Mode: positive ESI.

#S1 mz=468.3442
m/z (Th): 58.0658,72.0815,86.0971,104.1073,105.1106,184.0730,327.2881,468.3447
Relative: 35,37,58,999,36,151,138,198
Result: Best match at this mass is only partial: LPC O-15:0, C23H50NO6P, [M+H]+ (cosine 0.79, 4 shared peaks). Fragments with one fitting formula: 104.1073 C5H14NO+, 86.0971 C5H12N+. Often a marker: 104.1073 (choline); isomers are possible. Elutes at 11.4 min.

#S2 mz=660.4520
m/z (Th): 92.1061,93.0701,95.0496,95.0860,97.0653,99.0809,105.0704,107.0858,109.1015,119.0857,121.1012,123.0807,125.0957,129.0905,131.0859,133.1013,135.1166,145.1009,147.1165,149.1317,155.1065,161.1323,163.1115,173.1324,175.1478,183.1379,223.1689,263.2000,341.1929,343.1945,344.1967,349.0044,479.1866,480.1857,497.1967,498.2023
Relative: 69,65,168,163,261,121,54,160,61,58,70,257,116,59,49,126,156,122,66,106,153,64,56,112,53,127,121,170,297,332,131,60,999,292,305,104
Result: Fragments with one fitting formula: 173.1324 C13H17+, 161.1323 C12H17+, 135.1166 C10H15+, 133.1013 C10H13+, 123.0807 C8H11O+, 121.1012 C9H13+, 119.0857 C9H11+, 109.1015 C8H13+, 107.0858 C8H11+, 105.0704 C8H9+, 99.0809 C6H11O+, 97.0653 C6H9O+, 95.0860 C7H11+, 95.0496 C6H7O+, 93.0701 C7H9+. Elutes at 11.4 min.

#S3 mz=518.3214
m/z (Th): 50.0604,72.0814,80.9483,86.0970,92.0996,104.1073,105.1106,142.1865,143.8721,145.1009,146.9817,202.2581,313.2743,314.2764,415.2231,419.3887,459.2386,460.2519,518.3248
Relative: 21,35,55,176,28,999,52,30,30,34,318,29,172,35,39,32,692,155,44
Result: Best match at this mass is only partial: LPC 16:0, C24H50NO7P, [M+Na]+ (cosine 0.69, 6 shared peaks). Fragments with one fitting formula: 104.1073 C5H14NO+, 86.0970 C5H12N+. Often a marker: 104.1073 (choline), 86.0970 (leucine or isoleucine immonium); isomers are possible. Elutes at 11.5 min.

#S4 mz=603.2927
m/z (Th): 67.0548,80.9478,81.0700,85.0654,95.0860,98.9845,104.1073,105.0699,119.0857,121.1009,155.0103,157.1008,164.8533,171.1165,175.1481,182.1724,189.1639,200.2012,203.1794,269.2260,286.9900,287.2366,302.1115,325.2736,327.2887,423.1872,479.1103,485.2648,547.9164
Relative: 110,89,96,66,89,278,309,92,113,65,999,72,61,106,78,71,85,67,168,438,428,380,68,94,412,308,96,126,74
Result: Fragments with one fitting formula: 121.1009 C9H13+, 119.0857 C9H11+, 105.0699 C8H9+, 104.1073 C5H14NO+, 95.0860 C7H11+, 85.0654 C5H9O+, 81.0700 C6H9+, 67.0548 C5H7+. Often a marker: 104.1073 (choline); isomers are possible. Elutes at 11.5 min.

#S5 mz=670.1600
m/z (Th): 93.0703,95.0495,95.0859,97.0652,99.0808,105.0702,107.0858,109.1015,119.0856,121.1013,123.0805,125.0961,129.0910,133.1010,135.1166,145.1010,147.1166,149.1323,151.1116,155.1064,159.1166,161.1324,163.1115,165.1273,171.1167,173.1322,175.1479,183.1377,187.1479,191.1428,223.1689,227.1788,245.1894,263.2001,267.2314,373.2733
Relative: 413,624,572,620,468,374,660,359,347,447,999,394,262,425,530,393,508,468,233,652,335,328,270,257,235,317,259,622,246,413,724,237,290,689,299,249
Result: Fragments with one fitting formula: 171.1167 C13H15+, 161.1324 C12H17+, 149.1323 C11H17+, 147.1166 C11H15+, 145.1010 C11H13+, 135.1166 C10H15+, 133.1010 C10H13+, 121.1013 C9H13+, 119.0856 C9H11+, 109.1015 C8H13+, 107.0858 C8H11+, 105.0702 C8H9+, 99.0808 C6H11O+, 97.0652 C6H9O+, 95.0859 C7H11+, 95.0495 C6H7O+, 93.0703 C7H9+. Elutes at 11.5 min.

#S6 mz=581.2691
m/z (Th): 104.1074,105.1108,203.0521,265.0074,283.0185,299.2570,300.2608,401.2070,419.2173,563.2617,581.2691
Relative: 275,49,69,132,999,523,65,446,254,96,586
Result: Fragments with one fitting formula: 104.1074 C5H14NO+. Often a marker: 104.1074 (choline); isomers are possible. Elutes at 11.6 min.

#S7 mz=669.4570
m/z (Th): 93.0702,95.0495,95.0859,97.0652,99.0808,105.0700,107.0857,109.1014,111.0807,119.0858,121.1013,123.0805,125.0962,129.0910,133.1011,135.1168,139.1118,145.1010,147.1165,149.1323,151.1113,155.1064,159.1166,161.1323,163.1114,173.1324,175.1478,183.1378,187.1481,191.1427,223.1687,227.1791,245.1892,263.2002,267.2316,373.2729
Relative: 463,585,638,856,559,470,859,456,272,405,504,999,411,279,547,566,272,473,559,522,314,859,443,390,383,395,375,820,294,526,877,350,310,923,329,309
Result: Fragments with one fitting formula: 173.1324 C13H17+, 161.1323 C12H17+, 149.1323 C11H17+, 145.1010 C11H13+, 135.1168 C10H15+, 133.1011 C10H13+, 125.0962 C8H13O+, 121.1013 C9H13+, 119.0858 C9H11+, 111.0807 C7H11O+, 109.1014 C8H13+, 107.0857 C8H11+, 105.0700 C8H9+, 99.0808 C6H11O+, 97.0652 C6H9O+, 95.0859 C7H11+, 95.0495 C6H7O+, 93.0702 C7H9+. Elutes at 11.6 min.

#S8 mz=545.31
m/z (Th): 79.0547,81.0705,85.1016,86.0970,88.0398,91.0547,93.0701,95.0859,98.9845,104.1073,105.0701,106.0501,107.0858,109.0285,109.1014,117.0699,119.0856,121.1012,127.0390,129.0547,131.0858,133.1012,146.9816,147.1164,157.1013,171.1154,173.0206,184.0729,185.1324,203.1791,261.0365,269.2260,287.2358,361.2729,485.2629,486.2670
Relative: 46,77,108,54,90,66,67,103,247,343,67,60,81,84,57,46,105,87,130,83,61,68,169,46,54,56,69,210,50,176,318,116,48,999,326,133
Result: Fragments with one fitting formula: 157.1013 C12H13+, 133.1012 C10H13+, 131.0858 C10H11+, 129.0547 C6H9O3+, 121.1012 C9H13+, 119.0856 C9H11+, 109.1014 C8H13+, 109.0285 C6H5O2+, 107.0858 C8H11+, 106.0501 C3H8NO3+, 105.0701 C8H9+, 104.1073 C5H14NO+, 95.0859 C7H11+, 93.0701 C7H9+, 91.0547 C7H7+, 88.0398 C3H6NO2+, 86.0970 C5H12N+, 85.1016 C6H13+, 81.0705 C6H9+. Often a marker: 104.1073 (choline); isomers are possible. Elutes at 11.6 min.

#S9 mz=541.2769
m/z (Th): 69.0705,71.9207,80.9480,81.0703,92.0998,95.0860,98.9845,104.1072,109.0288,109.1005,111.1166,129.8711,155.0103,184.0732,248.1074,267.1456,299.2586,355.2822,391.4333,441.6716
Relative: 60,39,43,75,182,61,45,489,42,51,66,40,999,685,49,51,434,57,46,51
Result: Fragments with one fitting formula: 111.1166 C8H15+, 104.1072 C5H14NO+, 95.0860 C7H11+, 81.0703 C6H9+, 69.0705 C5H9+. Often a marker: 104.1072 (choline); isomers are possible. Elutes at 11.7 min.

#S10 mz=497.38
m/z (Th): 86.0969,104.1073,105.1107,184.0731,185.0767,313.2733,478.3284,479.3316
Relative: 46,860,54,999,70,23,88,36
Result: Tentatively the lipid LPC O-17:0 (C25H54NO6P, [M+H]+). The selected precursor is its M+1 isotope peak. Elutes at 11.7 min.

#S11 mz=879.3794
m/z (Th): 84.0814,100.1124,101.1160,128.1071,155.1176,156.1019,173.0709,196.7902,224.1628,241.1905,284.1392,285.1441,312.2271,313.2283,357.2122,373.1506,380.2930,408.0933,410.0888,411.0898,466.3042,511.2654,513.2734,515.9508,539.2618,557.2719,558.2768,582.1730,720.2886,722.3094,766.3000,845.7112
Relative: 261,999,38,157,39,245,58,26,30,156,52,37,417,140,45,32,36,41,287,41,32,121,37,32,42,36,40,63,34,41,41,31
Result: Fragments with one fitting formula: 128.1071 C7H14NO+, 100.1124 C6H14N+, 84.0814 C5H10N+. Often a marker: 84.0814 (lysine or pipecolate immonium); isomers are possible. Elutes at 11.7 min.

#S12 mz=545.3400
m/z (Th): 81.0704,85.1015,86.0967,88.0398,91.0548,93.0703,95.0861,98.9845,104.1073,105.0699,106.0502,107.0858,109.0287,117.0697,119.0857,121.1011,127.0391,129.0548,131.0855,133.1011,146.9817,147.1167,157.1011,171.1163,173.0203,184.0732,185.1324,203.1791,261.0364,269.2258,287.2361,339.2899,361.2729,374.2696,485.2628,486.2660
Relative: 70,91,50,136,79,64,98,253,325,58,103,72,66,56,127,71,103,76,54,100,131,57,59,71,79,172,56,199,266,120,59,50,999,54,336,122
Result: Likely the lipid LPC 18:1 (C26H52NO7P, [M+Na]+). The selected precursor is its M+1 isotope peak. Elutes at 11.8 min.

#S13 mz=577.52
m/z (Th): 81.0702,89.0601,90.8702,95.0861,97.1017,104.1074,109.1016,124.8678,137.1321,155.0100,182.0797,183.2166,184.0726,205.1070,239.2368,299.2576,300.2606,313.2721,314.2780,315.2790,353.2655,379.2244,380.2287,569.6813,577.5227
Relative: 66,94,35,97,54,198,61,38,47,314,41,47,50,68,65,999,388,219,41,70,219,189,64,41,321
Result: Fragments with one fitting formula: 109.1016 C8H13+, 104.1074 C5H14NO+, 97.1017 C7H13+, 95.0861 C7H11+, 89.0601 C4H9O2+, 81.0702 C6H9+. Often a marker: 104.1074 (choline); isomers are possible. Elutes at 11.8 min.

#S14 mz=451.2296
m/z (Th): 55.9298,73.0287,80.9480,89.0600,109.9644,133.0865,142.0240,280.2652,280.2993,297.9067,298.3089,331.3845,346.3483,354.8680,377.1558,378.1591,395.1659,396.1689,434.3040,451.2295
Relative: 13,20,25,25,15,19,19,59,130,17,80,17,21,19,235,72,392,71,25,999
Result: Fragments with one fitting formula: 89.0600 C4H9O2+, 73.0287 C3H5O2+. Elutes at 11.8 min.

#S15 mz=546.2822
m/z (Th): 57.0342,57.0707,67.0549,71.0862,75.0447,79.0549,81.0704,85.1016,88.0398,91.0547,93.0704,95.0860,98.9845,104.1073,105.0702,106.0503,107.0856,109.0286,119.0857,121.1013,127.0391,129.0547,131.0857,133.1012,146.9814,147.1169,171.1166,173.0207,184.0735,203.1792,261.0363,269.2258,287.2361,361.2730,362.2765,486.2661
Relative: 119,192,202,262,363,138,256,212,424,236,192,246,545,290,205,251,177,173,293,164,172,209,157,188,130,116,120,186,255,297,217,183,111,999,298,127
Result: Fragments with one fitting formula: 171.1166 C13H15+, 147.1169 C11H15+, 133.1012 C10H13+, 131.0857 C10H11+, 121.1013 C9H13+, 119.0857 C9H11+, 109.0286 C6H5O2+, 107.0856 C8H11+, 106.0503 C3H8NO3+, 105.0702 C8H9+, 104.1073 C5H14NO+, 95.0860 C7H11+, 93.0704 C7H9+, 91.0547 C7H7+, 88.0398 C3H6NO2+, 85.1016 C6H13+, 81.0704 C6H9+, 79.0549 C6H7+, 75.0447 C3H7O2+, 71.0862 C5H11+, 67.0549 C5H7+, 57.0707 C4H9+, 57.0342 C3H5O+. Often a marker: 104.1073 (choline), 91.0547 (benzyl or tropylium); isomers are possible. Elutes at 11.8 min.

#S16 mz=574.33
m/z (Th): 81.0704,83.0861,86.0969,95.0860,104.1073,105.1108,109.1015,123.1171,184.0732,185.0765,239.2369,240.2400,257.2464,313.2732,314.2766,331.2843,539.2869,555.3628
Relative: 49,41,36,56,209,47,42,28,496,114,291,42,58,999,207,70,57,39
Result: Fragments with one fitting formula: 104.1073 C5H14NO+, 95.0860 C7H11+. Often a marker: 104.1073 (choline); isomers are possible. Elutes at 11.9 min.

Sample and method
Species: Theonella swinhoei
MS platform: Q Exactive
Preparation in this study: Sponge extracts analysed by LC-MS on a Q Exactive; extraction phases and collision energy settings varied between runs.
Data set: Theonella swinhoei (white chemotype)
